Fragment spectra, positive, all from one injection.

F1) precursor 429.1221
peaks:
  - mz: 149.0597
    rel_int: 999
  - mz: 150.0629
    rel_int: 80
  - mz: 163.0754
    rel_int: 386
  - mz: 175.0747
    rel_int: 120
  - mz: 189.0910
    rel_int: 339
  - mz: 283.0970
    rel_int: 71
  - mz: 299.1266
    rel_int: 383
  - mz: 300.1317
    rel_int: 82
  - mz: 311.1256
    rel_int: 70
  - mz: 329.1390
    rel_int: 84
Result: Tentative formulas, best first: C20H21N4O5S+, score 0.25. Retention 1.1 min.

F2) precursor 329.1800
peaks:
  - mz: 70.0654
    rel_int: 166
    assignment: "C4H8N+"
  - mz: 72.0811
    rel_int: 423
    assignment: "C4H10N+"
  - mz: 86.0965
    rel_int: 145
    assignment: "C5H12N+"
  - mz: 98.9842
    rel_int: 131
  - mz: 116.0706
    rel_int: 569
    assignment: "C5H10NO2+"
  - mz: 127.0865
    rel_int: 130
    assignment: "C6H11N2O+"
  - mz: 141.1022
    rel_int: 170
    assignment: "C7H13N2O+"
  - mz: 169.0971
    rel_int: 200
    assignment: "C8H13N2O2+"
  - mz: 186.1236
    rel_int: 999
    assignment: "C8H16N3O2+"
  - mz: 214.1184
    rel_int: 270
    assignment: "C9H16N3O3+"
Result: [M+H]+ of C14H24N4O5; a weak lead is Asn-Val-Pro, CC(C)C(NC(=O)C(N)CC(N)=O)C(=O)N1CCCC1C(=O)O or something close to it. (p = 0.59). Retention 1.1 min.
Chance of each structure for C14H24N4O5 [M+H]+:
Asn-Val-Pro, CC(C)C(NC(=O)C(N)CC(N)=O)C(=O)N1CCCC1C(=O)O 0.59
not listed 0.41

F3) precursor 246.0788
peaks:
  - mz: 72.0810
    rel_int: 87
    assignment: "C4H10N+"
  - mz: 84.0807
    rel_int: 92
    assignment: "C5H10N+"
  - mz: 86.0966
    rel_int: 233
    assignment: "C5H12N+"
  - mz: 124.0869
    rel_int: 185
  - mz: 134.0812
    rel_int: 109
    assignment: "C5H12NO3+"
  - mz: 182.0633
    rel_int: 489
    assignment: "C9H12NOS+ (loss of CH2O2 + H2O)"
  - mz: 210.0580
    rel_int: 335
    assignment: "C10H12NO2S+ (loss of 2 H2O)"
  - mz: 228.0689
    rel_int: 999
    assignment: "C10H14NO3S+ (loss of H2O)"
  - mz: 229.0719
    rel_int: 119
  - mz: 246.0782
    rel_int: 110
    assignment: "C10H16NO4S+ precursor"
Result: Best ion formula, uncertain: C10H16NO4S+. (p = 0.54). Retention 1.1 min.

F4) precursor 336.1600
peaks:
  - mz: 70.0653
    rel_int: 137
    assignment: "C4H8N+"
  - mz: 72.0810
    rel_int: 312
    assignment: "C4H10N+"
  - mz: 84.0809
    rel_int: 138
    assignment: "C5H10N+"
  - mz: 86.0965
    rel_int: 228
    assignment: "C5H12N+"
  - mz: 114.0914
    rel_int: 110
    assignment: "C6H12NO+"
  - mz: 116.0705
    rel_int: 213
    assignment: "C5H10NO2+"
  - mz: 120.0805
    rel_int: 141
    assignment: "C8H10N+"
  - mz: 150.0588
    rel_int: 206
    assignment: "C5H12NO2S+"
  - mz: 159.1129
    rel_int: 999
    assignment: "C7H15N2O2+"
  - mz: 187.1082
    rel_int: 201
    assignment: "C8H15N2O3+"
Result: [M+H]+ of C13H25N3O5S; a weak lead is Ser-Val-Met, CSCCC(NC(=O)C(NC(=O)C(N)CO)C(C)C)C(=O)O or something close to it. Class: Carboxylic acids and derivatives. (p = 0.62). Retention 0.9 min.
Chance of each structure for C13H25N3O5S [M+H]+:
Ser-Val-Met, CSCCC(NC(=O)C(NC(=O)C(N)CO)C(C)C)C(=O)O 0.62
not listed 0.38

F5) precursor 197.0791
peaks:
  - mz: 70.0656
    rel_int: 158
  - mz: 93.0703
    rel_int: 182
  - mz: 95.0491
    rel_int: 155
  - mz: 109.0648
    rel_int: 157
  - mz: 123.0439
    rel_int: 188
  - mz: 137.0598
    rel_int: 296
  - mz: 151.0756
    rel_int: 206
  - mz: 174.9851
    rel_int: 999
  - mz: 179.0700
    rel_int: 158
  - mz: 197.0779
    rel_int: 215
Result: No confident match or formula. Retention 0.9 min.

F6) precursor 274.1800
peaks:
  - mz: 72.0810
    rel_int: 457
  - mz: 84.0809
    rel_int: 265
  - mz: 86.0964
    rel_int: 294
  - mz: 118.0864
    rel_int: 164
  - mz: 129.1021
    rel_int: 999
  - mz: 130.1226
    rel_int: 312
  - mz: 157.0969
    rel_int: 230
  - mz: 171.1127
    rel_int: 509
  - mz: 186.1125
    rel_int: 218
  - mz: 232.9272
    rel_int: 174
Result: Fragments with one fitting formula: 118.0864 C5H12NO2+, 86.0964 C5H12N+, 84.0809 C5H10N+, 72.0810 C4H10N+. Often a marker: 86.0964 (leucine or isoleucine immonium), 84.0809 (lysine or pipecolate immonium); isomers are possible. Retention 1.0 min.

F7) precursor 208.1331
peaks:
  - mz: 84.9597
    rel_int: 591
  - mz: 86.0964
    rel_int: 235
    assignment: "C5H12N+"
  - mz: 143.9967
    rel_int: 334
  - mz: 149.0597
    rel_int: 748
    assignment: "C9H9O2+ (loss of C3H9N)"
  - mz: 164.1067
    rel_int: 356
    assignment: "C10H14NO+ (loss of C2H4O)"
  - mz: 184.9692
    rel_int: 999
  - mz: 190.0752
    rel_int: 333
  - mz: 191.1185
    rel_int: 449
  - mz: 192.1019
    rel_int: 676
    assignment: "C11H14NO2+ (loss of CH4)"
  - mz: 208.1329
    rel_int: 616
    assignment: "C12H18NO2+ precursor"
Result: Best ion formula, uncertain: C12H18NO2+. (p = 0.83). Retention 0.9 min.

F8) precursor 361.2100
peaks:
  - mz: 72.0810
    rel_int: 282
    assignment: "C4H10N+"
  - mz: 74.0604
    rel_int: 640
    assignment: "C3H8NO+"
  - mz: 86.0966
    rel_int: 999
    assignment: "C5H12N+"
  - mz: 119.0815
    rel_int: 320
    assignment: "C4H11N2O2+"
  - mz: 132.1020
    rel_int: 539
    assignment: "C6H14NO2+"
  - mz: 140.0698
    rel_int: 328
    assignment: "C7H10NO2+"
  - mz: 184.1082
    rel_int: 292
    assignment: "C8H14N3O2+"
  - mz: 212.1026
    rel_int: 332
    assignment: "C9H14N3O3+"
  - mz: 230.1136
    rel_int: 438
    assignment: "C9H16N3O4+"
  - mz: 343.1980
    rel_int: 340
    assignment: "C15H27N4O5+ (loss of H2O)"
Result: [M+H]+ of C15H28N4O6; a weak lead is Gln-Thr-Leu, CC(C)CC(NC(=O)C(NC(=O)C(N)CCC(N)=O)C(C)O)C(=O)O or something close to it. (p = 0.51). Retention 1.0 min.
Chance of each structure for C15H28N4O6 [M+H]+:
Gln-Thr-Leu, CC(C)CC(NC(=O)C(NC(=O)C(N)CCC(N)=O)C(C)O)C(=O)O 0.30
Gln-Thr-Ile, CCC(C)C(NC(=O)C(NC(=O)C(N)CCC(N)=O)C(C)O)C(=O)O 0.11
not listed 0.59

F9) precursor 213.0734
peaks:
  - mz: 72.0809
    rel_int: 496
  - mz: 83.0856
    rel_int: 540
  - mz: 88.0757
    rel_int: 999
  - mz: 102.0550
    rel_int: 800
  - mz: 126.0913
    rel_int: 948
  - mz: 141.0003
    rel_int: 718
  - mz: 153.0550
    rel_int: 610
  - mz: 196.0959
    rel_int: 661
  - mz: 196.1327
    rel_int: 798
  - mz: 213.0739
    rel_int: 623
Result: Fragments with one fitting formula: 102.0550 C4H8NO2+, 83.0856 C6H11+. Retention 1.0 min.

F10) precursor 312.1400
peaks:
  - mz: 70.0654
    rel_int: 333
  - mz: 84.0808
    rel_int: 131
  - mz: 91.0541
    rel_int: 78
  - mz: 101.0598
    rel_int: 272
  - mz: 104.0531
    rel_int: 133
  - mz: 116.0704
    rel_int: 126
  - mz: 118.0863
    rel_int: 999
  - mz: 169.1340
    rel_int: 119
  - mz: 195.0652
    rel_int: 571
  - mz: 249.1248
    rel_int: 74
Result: Fragments with one fitting formula: 169.1340 C9H17N2O+, 118.0863 C5H12NO2+, 116.0704 C5H10NO2+, 91.0541 C7H7+, 84.0808 C5H10N+, 70.0654 C4H8N+. Often a marker: 70.0654 (proline immonium); isomers are possible. Retention 1.1 min.

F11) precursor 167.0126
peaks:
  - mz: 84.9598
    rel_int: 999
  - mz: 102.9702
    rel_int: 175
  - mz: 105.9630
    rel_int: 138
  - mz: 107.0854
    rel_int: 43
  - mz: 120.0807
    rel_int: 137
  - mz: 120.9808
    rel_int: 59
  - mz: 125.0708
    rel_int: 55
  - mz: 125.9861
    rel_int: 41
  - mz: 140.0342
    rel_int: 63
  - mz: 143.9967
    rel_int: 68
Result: Reads as inorganic or metal-containing ion. (p = 0.80). Retention 1.0 min.

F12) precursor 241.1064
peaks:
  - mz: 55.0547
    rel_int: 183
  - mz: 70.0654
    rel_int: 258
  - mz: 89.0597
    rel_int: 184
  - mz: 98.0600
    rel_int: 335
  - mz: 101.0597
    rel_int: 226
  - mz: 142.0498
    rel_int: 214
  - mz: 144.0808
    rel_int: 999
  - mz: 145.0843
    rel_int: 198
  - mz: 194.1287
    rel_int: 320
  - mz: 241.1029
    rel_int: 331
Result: Fragments with one fitting formula: 144.0808 C10H10N+, 89.0597 C4H9O2+, 70.0654 C4H8N+, 55.0547 C4H7+. Often a marker: 89.0597 (polyethylene glycol unit), 70.0654 (proline immonium); isomers are possible. Retention 1.0 min.

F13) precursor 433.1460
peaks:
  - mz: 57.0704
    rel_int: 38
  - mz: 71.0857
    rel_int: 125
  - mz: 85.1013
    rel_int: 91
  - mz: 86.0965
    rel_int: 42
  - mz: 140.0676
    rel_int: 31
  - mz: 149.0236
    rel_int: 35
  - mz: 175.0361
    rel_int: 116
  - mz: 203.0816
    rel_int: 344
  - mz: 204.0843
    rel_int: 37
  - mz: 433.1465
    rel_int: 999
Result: Fragments with one fitting formula: 86.0965 C5H12N+, 85.1013 C6H13+, 71.0857 C5H11+, 57.0704 C4H9+. Retention 1.1 min.

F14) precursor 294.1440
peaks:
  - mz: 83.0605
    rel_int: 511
    assignment: "C4H7N2+"
  - mz: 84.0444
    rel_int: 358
    assignment: "C4H6NO+"
  - mz: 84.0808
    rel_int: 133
    assignment: "C5H10N+"
  - mz: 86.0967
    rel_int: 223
    assignment: "C5H12N+"
  - mz: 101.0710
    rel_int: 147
    assignment: "C4H9N2O+"
  - mz: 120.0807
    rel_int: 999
    assignment: "C8H10N+"
  - mz: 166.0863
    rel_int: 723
    assignment: "C9H12NO2+"
  - mz: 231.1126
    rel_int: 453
    assignment: "C13H15N2O2+ (loss of CH5NO2)"
  - mz: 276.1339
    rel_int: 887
    assignment: "C14H18N3O3+ (loss of H2O)"
  - mz: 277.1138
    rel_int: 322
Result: [M+H]+ of C14H19N3O4; a weak lead is Gln-Phe, NC(=O)CCC(N)C(=O)NC(Cc1ccccc1)C(=O)O or something close to it. Class: Carboxylic acids and derivatives. (p = 0.67). Retention 0.9 min.
Chance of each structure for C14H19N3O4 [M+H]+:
Gln-Phe, NC(=O)CCC(N)C(=O)NC(Cc1ccccc1)C(=O)O 0.67
not listed 0.33

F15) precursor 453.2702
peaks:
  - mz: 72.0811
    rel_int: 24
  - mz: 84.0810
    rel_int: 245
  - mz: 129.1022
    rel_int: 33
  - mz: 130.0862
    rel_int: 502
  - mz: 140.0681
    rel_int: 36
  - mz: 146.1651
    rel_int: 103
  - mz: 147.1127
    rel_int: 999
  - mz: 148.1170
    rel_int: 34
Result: Fragments with one fitting formula: 147.1127 C6H15N2O2+, 146.1651 C7H20N3+, 84.0810 C5H10N+. Often a marker: 84.0810 (lysine or pipecolate immonium); isomers are possible. Tentative formulas, best first: C22H37N4O6+, score 0.19. Retention 1.1 min.

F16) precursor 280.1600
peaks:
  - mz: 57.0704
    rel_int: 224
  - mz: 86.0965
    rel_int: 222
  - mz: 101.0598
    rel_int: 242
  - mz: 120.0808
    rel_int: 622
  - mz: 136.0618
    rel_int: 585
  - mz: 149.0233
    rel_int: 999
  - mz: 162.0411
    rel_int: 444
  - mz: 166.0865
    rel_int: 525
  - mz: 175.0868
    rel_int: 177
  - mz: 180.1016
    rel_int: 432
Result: Fragments with one fitting formula: 57.0704 C4H9+. Retention 1.1 min.

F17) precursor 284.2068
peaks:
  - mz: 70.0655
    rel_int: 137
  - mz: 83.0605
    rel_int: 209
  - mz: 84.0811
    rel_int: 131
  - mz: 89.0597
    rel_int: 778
    assignment: "C4H9O2+"
  - mz: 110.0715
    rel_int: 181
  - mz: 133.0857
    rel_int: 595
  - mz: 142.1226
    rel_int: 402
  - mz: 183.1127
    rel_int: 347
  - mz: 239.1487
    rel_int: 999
    assignment: "C10H23O6+ (loss of C2H7N)"
  - mz: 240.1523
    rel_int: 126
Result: Ion formula C12H30NO6+; adduct and structure open. Class: Organooxygen compounds. A better scan would help confirm this. (p = 0.96). Retention 1.0 min.

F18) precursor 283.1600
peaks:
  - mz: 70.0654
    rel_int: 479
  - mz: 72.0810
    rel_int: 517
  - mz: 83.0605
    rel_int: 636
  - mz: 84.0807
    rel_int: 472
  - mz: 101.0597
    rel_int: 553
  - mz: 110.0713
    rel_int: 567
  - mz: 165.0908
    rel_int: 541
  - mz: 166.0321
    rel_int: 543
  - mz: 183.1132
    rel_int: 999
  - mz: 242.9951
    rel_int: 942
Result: Fragments with one fitting formula: 84.0807 C5H10N+, 83.0605 C4H7N2+, 72.0810 C4H10N+, 70.0654 C4H8N+. Often a marker: 84.0807 (lysine or pipecolate immonium), 70.0654 (proline immonium); isomers are possible. Retention 0.9 min.

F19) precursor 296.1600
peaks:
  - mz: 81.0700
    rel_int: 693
    assignment: "C6H9+"
  - mz: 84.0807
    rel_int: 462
    assignment: "C5H10N+"
  - mz: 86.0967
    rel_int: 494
    assignment: "C5H12N+"
  - mz: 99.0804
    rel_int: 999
    assignment: "C6H11O+"
  - mz: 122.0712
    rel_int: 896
    assignment: "C6H8N3+"
  - mz: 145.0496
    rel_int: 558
    assignment: "C6H9O4+"
  - mz: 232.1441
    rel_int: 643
    assignment: "C13H18N3O+ (loss of CH2O2 + H2O)"
  - mz: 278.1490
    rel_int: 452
    assignment: "C14H20N3O3+ (loss of H2O)"
  - mz: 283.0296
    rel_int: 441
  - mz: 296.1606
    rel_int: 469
    assignment: "C14H22N3O4+ precursor"
Result: Best ion formula, uncertain: C14H22N3O4+. A better scan would help confirm this. (p = 0.79). Retention 0.9 min.

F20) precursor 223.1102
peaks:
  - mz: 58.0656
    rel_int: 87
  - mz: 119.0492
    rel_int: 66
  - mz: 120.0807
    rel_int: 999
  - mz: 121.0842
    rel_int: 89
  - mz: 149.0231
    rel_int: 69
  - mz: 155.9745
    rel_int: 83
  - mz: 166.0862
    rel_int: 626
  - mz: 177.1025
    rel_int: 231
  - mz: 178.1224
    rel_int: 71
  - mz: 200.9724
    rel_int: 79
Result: Fragments with one fitting formula: 58.0656 C3H8N+. Retention 0.9 min.

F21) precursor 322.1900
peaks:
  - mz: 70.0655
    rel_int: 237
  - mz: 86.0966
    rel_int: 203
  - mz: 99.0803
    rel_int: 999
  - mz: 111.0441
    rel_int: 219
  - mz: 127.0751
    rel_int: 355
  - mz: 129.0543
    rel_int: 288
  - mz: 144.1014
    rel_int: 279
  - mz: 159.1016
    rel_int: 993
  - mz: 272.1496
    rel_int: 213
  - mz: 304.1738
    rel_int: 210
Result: Fragments with one fitting formula: 86.0966 C5H12N+, 70.0655 C4H8N+. Often a marker: 86.0966 (leucine or isoleucine immonium), 70.0655 (proline immonium); isomers are possible. Retention 1.0 min.

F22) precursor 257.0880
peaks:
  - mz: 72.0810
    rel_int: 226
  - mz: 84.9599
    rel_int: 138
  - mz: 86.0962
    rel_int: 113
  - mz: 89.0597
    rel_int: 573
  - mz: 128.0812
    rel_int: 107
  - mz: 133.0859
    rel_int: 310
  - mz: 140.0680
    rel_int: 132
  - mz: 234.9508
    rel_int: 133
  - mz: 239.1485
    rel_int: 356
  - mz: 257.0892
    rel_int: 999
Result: Fragments with one fitting formula: 128.0812 C5H10N3O+, 89.0597 C4H9O2+, 86.0962 C5H12N+, 72.0810 C4H10N+. Often a marker: 89.0597 (polyethylene glycol unit), 86.0962 (leucine or isoleucine immonium); isomers are possible. Retention 1.0 min.

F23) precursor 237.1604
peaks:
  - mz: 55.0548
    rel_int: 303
    assignment: "C4H7+"
  - mz: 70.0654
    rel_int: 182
    assignment: "C4H8N+"
  - mz: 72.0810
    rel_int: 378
    assignment: "C4H10N+"
  - mz: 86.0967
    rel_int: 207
    assignment: "C5H12N+"
  - mz: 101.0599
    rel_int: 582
    assignment: "C5H9O2+"
  - mz: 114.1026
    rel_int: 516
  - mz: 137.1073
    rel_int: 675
    assignment: "C8H13N2+"
  - mz: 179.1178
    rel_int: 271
    assignment: "C10H15N2O+ (loss of C3H6O)"
  - mz: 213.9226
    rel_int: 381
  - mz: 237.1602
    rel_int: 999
    assignment: "C13H21N2O2+ precursor"
Result: Ion C13H21N2O2+, likely [M+H]+ of C13H20N2O2; structure open. (p = 0.72). Retention 0.9 min.

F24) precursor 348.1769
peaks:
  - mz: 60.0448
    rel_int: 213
    assignment: "C2H6NO+"
  - mz: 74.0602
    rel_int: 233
    assignment: "C3H8NO+"
  - mz: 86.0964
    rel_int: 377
    assignment: "C5H12N+"
  - mz: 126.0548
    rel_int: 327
    assignment: "C6H8NO2+"
  - mz: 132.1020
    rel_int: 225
    assignment: "C6H14NO2+"
  - mz: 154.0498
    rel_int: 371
    assignment: "C7H8NO3+"
  - mz: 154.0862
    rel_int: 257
    assignment: "C8H12NO2+"
  - mz: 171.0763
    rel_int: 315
    assignment: "C7H11N2O3+"
  - mz: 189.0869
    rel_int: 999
    assignment: "C7H13N2O4+"
  - mz: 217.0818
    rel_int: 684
    assignment: "C8H13N2O5+"
Result: Ion C14H26N3O7+, likely [M+H]+ of C14H25N3O7; structure open. A better scan would help confirm this. (p = 0.86). Retention 0.9 min.
Chance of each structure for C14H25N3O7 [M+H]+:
Ser-Glu-Leu, CC(C)CC(NC(=O)C(CCC(=O)O)NC(=O)C(N)CO)C(=O)O 0.19
Ser-Glu-Ile, CCC(C)C(NC(=O)C(CCC(=O)O)NC(=O)C(N)CO)C(=O)O 0.06
not listed 0.75

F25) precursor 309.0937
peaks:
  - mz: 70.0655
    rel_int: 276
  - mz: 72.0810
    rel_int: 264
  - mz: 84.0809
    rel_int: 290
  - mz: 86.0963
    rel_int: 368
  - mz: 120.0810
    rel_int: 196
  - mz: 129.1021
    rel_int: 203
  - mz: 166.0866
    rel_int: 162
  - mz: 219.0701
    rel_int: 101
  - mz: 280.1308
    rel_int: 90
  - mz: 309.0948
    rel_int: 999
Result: Fragments with one fitting formula: 86.0963 C5H12N+, 84.0809 C5H10N+, 72.0810 C4H10N+, 70.0655 C4H8N+. Often a marker: 86.0963 (leucine or isoleucine immonium), 84.0809 (lysine or pipecolate immonium), 70.0655 (proline immonium); isomers are possible. Tentative formulas, best first: C10H17N2O9+, score 0.21; C11H21N2O4S2+, score 0.11. Retention 1.0 min.

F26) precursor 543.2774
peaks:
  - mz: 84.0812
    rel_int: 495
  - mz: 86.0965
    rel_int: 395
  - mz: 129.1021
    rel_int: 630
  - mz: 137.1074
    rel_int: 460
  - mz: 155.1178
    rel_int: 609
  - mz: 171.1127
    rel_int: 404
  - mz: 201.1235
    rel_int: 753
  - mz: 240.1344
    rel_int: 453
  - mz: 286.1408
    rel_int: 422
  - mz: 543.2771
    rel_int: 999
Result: Fragments with one fitting formula: 137.1074 C8H13N2+, 86.0965 C5H12N+, 84.0812 C5H10N+. Often a marker: 86.0965 (leucine or isoleucine immonium), 84.0812 (lysine or pipecolate immonium); isomers are possible. Retention 1.1 min.

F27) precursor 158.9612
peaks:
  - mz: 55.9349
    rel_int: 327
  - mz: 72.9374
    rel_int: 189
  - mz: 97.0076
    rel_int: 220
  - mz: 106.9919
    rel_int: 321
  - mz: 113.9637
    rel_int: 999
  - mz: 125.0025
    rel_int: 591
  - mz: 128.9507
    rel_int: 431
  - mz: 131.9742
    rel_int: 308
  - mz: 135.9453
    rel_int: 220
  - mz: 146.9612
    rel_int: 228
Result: Reads as inorganic or metal-containing ion. (p = 0.80). Retention 1.0 min.

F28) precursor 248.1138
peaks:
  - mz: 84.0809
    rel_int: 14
    assignment: "C5H10N+"
  - mz: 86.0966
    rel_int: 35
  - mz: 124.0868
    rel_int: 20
    assignment: "C6H10N3+"
  - mz: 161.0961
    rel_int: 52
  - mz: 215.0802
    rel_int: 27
    assignment: "C10H9N5O+•"
  - mz: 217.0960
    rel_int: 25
    assignment: "C10H11N5O+•"
  - mz: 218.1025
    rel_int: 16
    assignment: "C10H12N5O+ (loss of CH2O)"
  - mz: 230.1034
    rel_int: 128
    assignment: "C11H12N5O+ (loss of H2O)"
  - mz: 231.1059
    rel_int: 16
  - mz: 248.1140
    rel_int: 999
    assignment: "C11H14N5O2+ precursor"
Result: Best ion formula, uncertain: C11H14N5O2+. A better scan would help confirm this. (p = 0.73). Retention 1.0 min.

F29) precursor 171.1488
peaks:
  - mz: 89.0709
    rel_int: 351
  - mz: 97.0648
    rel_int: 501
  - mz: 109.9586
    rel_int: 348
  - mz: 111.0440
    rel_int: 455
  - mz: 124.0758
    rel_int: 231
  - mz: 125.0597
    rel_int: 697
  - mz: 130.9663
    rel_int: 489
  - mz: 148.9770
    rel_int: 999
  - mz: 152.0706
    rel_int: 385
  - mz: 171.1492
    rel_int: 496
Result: Best ion formula, uncertain: C9H19N2O+. Some main peaks are unassigned, so the spectrum may be mixed. Retention 0.9 min.

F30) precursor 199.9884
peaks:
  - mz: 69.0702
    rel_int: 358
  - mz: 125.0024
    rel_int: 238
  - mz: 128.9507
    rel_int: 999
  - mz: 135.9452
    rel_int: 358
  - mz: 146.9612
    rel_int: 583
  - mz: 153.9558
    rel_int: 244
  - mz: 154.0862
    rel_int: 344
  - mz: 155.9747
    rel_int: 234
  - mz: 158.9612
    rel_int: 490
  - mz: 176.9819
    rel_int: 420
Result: Reads as inorganic or metal-containing ion. (p = 0.80). Retention 1.0 min.

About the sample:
Source: Rattus norvegicus
Mass spectrometer: Q Exactive
Material: feces
Dataset: ONR RatStudy
Accession: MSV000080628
